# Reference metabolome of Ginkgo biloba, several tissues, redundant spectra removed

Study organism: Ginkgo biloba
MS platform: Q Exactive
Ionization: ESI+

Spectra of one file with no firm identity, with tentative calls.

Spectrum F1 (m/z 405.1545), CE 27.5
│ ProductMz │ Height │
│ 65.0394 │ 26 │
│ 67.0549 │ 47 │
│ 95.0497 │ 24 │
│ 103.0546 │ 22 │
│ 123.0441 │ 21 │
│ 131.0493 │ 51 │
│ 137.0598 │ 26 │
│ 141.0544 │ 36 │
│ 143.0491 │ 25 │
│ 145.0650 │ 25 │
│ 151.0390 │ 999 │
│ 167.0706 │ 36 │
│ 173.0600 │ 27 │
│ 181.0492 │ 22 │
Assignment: C21H25O8+; most likely C21H24O8 as [M+H]+. No structure assigned. (p = 0.75).
Annotated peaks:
- 67.0549 C5H7+
- 131.0493 C9H7O+
- 151.0390 C8H7O3+

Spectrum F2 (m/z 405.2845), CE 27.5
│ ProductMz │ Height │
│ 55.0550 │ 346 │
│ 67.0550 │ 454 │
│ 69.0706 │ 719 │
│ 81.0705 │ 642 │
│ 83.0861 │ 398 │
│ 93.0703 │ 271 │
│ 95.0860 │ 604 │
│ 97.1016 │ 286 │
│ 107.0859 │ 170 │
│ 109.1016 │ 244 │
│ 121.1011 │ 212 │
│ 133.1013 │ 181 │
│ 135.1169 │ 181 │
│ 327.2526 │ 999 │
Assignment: Best ion formula, uncertain: C21H41O7+.
Annotated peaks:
- 55.0550 C4H7+
- 67.0550 C5H7+
- 69.0706 C5H9+
- 81.0705 C6H9+
- 83.0861 C6H11+
- 93.0703 C7H9+
- 95.0860 C7H11+
- 97.1016 C7H13+
- 107.0859 C8H11+
- 109.1016 C8H13+
- 121.1011 C9H13+
- 133.1013 C10H13+
- 135.1169 C10H15+
- 327.2526 C19H35O4+ (C2H6O3 lost)

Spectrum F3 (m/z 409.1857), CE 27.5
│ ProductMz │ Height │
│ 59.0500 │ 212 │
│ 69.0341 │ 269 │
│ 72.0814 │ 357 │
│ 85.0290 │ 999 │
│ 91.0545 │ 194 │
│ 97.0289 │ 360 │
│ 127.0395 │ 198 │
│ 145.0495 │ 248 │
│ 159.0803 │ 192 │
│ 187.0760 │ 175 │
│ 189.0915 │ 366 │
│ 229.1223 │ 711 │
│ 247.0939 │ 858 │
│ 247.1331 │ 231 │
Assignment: Neutral losses: C6H10O5 to 247.1331, C6H12O6 to 229.1223. Low-mass fragments fit 145.0495 C6H9O4+, 127.0395 C6H7O3+, 97.0289 C5H5O2+, 91.0545 C7H7+, 85.0290 C4H5O2+, 72.0814 C4H10N+, 69.0341 C4H5O+. Commonly read as 91.0545 (benzyl or tropylium), though other structures fit. No confident formula. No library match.
